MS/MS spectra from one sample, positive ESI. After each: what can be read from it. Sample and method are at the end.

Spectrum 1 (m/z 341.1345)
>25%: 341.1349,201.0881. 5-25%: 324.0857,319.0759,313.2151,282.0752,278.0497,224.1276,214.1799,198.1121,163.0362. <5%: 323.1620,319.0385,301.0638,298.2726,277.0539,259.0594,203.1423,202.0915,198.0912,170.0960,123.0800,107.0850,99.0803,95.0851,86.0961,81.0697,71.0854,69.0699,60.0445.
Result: Low-mass fragments fit 99.0803 C6H11O+, 95.0851 C7H11+, 81.0697 C6H9+, 71.0854 C5H11+. Eluted at 274 s.

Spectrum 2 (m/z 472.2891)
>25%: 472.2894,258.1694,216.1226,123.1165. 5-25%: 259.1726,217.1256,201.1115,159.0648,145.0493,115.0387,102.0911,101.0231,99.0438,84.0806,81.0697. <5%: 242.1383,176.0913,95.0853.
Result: Tentative composition C24H42NO8+. This scan alone may not settle the call. Confidence 0.78. Eluted at 274 s.
Peaks:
81.0697 = C6H9+
84.0806 = C5H10N+
95.0853 = C7H11+
99.0438 = C5H7O2+
101.0231 = C4H5O3+
102.0911 = C5H12NO+
115.0387 = C5H7O3+
123.1165 = C9H15+
145.0493 = C6H9O4+
159.0648 = C7H11O4+
176.0913 = C7H14NO4+
201.1115 = C10H17O4+
216.1226 = C10H18NO4+
242.1383 = C12H20NO4+
258.1694 = C13H24NO4+
472.2894 = precursor

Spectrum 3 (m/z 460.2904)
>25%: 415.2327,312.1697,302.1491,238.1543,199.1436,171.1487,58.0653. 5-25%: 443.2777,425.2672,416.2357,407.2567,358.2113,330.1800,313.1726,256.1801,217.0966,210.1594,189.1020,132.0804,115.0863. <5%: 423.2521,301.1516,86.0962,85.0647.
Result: Mass differences fit C2H7N to 415.2327. Low-mass fragments fit 171.1487 C9H19N2O+, 132.0804 C9H10N+, 115.0863 C5H11N2O+, 58.0653 C3H8N+. Tentative formulas, best first: C24H38N5O4+ 0.16. Eluted at 276 s.

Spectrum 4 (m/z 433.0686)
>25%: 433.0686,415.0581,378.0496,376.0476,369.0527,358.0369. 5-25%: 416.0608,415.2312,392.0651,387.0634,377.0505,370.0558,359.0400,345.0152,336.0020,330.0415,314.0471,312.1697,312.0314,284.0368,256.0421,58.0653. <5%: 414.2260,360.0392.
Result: Tentative composition C19H17N2O8S+. This scan alone may not settle the call. Confidence 0.71. Eluted at 280 s.
Peaks:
58.0653 = C3H8N+
256.0421 = C14H10NO2S+
284.0368 = C15H10NO3S+
312.0314 = C16H10NO4S+
314.0471 = C16H12NO4S+
330.0415 = C16H12NO5S+
358.0369 = C17H12NO6S+ (C2H5NO2 lost)
369.0527 = C18H13N2O5S+ (CH2O2 + H2O lost)
376.0476 = C17H14NO7S+ (C2H3NO lost)
378.0496 = C16H14N2O7S+•
387.0634 = C18H15N2O6S+ (CH2O2 lost)
392.0651 = C17H16N2O7S+•
415.0581 = C19H15N2O7S+ (H2O lost)
433.0686 = precursor

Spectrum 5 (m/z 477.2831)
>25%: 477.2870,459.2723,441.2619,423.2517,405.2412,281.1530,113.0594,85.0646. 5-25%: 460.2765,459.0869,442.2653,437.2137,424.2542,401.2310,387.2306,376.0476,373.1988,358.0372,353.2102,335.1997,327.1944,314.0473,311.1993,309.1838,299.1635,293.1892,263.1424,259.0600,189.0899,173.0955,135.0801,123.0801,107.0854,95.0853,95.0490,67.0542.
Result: Mass differences fit H2O to 459.2723, 2 H2O to 441.2619, 3 H2O to 423.2517. Low-mass fragments fit 135.0801 C9H11O+, 123.0801 C8H11O+, 113.0594 C6H9O2+, 107.0854 C8H11+, 95.0853 C7H11+, 95.0490 C6H7O+, 85.0646 C5H9O+, 67.0542 C5H7+. Eluted at 269 s.

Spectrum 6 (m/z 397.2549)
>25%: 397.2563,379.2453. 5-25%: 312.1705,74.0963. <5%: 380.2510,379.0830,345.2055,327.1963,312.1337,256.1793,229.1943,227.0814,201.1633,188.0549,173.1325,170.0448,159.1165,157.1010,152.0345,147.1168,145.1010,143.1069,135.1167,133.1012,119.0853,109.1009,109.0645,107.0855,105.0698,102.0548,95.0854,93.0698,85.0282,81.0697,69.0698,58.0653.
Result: Likely formula C20H38O6 ([M+Na]+, ion C20H38NaO6+). Eluted at 278 s.

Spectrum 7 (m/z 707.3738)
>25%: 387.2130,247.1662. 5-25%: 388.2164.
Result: Tentative formulas, best first: C39H56NaO10+ 0.48. Eluted at 272 s.

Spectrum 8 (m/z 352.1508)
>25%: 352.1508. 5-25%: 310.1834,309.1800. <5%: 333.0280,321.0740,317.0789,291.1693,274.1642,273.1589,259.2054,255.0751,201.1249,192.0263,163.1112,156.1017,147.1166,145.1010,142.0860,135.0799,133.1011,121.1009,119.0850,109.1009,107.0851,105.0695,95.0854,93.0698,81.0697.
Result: Tentative composition C19H23NNaO4+. Eluted at 274 s.

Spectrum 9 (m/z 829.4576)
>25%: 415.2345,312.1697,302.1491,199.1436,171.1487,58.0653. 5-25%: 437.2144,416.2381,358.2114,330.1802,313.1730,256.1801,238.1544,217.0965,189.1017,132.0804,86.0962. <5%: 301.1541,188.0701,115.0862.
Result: Tentative composition C44H61N8O8+. Confidence 0.81. Eluted at 276 s.
Peaks:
58.0653 = C3H8N+
86.0962 = C5H12N+
115.0862 = C5H11N2O+
132.0804 = C9H10N+
171.1487 = C9H19N2O+
188.0701 = C11H10NO2+
189.1017 = C11H13N2O+
199.1436 = C10H19N2O2+
217.0965 = C12H13N2O2+
238.1544 = C12H20N3O2+
256.1801 = C16H22N3+
301.1541 = C17H21N2O3+
302.1491 = C16H20N3O3+
312.1697 = C18H22N3O2+
330.1802 = C18H24N3O3+
358.2114 = C20H28N3O3+

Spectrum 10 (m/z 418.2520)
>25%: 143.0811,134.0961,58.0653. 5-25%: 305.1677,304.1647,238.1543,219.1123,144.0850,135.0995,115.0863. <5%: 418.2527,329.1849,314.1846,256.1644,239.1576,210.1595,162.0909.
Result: Tentative composition C22H33N4O4+. The selected precursor is its M+1 isotope peak. Confidence 0.68. Eluted at 281 s.

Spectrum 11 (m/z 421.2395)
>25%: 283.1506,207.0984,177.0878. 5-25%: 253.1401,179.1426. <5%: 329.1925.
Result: Likely COCOCN(COC)c1nc(N(COC)COC)nc(N(COC)COC)n1 (C16H32N6O7, [M+H]+). Class: Organonitrogen compounds. Confidence 0.76. Eluted at 273 s.
Structure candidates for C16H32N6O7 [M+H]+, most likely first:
COCOCN(COC)c1nc(N(COC)COC)nc(N(COC)COC)n1 0.76
something else 0.24
Peaks:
177.0878 = C7H9N6+
179.1426 = C12H19O+
207.0984 = C8H11N6O+
329.1925 = C13H25N6O4+ (C3H8O3 lost)

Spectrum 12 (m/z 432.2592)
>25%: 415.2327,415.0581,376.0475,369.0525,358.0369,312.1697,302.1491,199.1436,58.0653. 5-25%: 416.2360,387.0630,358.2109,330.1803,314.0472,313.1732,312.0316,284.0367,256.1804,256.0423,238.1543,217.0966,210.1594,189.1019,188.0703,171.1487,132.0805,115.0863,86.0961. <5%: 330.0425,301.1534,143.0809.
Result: The ion is C22H34N5O4+. Class: Carboxylic acids and derivatives. Confidence 1.00. Eluted at 275 s.
Peaks:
58.0653 = C3H8N+
86.0961 = C5H12N+
115.0863 = C5H11N2O+
132.0805 = C9H10N+
143.0809 = C6H11N2O2+
171.1487 = C9H19N2O+
188.0703 = C11H10NO2+
189.1019 = C11H13N2O+
199.1436 = C10H19N2O2+
210.1594 = C11H20N3O+
217.0966 = C12H13N2O2+
238.1543 = C12H20N3O2+
256.1804 = C16H22N3+
301.1534 = C17H21N2O3+
302.1491 = C16H20N3O3+
312.1697 = C18H22N3O2+
330.1803 = C18H24N3O3+
358.2109 = C20H28N3O3+ (C2H6N2O lost)
415.2327 = C22H31N4O4+ (NH3 lost)

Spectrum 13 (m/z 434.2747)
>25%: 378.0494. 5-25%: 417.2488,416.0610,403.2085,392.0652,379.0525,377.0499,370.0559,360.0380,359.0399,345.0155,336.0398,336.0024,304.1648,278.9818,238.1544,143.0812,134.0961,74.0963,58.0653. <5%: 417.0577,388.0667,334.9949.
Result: Likely formula C22H32N4O4 ([M+NH4]+, ion C22H36N5O4+). Much of the strong signal is not assigned to this ion. Eluted at 279 s.

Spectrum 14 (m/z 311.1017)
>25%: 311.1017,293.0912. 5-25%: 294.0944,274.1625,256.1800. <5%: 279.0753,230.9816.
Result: Likely formula C17H14N2O4 ([M+H]+, ion C17H15N2O4+). Confidence 0.86. Eluted at 279 s.
Structure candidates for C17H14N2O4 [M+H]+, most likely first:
COc1cc(C=Cc2nc3c(C(=O)O)cccc3[nH]2)ccc1O 0.41
something else 0.59
Peaks:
279.0753 = C16H11N2O3+ (CH4O lost)
293.0912 = C17H13N2O3+ (H2O lost)
311.1017 = precursor

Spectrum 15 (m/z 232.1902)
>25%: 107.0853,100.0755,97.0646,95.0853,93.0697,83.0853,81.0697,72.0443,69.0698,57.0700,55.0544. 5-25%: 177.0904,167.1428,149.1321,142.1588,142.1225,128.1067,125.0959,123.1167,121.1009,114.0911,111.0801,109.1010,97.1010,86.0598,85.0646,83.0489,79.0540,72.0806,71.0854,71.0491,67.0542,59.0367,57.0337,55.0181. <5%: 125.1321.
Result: Likely formula C12H25NO3 ([M+H]+, ion C12H26NO3+). Confidence 0.81. Eluted at 276 s.
Peaks:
55.0181 = C3H3O+
55.0544 = C4H7+
57.0337 = C3H5O+
57.0700 = C4H9+
67.0542 = C5H7+
69.0698 = C5H9+
71.0491 = C4H7O+
71.0854 = C5H11+
72.0443 = C3H6NO+
72.0806 = C4H10N+
79.0540 = C6H7+
81.0697 = C6H9+
83.0489 = C5H7O+
83.0853 = C6H11+
85.0646 = C5H9O+
86.0598 = C4H8NO+
93.0697 = C7H9+
95.0853 = C7H11+
97.0646 = C6H9O+
97.1010 = C7H13+
100.0755 = C5H10NO+
107.0853 = C8H11+
109.1010 = C8H13+
111.0801 = C7H11O+
114.0911 = C6H12NO+
121.1009 = C9H13+
123.1167 = C9H15+
125.0959 = C8H13O+
125.1321 = C9H17+
128.1067 = C7H14NO+
142.1225 = C8H16NO+ (C4H10O2 lost)
142.1588 = C9H20N+ (C3H6O3 lost)
149.1321 = C11H17+ (CH9NO3 lost)
167.1428 = C11H19O+ (CH7NO2 lost)

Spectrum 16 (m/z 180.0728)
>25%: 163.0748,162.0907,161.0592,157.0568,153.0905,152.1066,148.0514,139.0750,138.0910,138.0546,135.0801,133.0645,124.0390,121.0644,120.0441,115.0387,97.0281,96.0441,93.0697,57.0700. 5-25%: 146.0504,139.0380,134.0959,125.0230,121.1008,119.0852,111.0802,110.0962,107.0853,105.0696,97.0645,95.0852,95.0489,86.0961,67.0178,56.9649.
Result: Low-mass fragments fit 134.0959 C9H12N+, 119.0852 C9H11+, 107.0853 C8H11+, 105.0696 C8H9+, 97.0281 C5H5O2+, 96.0441 C5H6NO+, 67.0178 C4H3O+, 57.0700 C4H9+. Eluted at 275 s.

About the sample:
Organism: Alternaria
Mass spectrometer: Q Exactive
Time: 3 weeks
Extract: ethyl acetate
Material: fungal culture extract
Method: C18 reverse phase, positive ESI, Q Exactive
Dataset: Chemical and Genetic Fungal Diversity
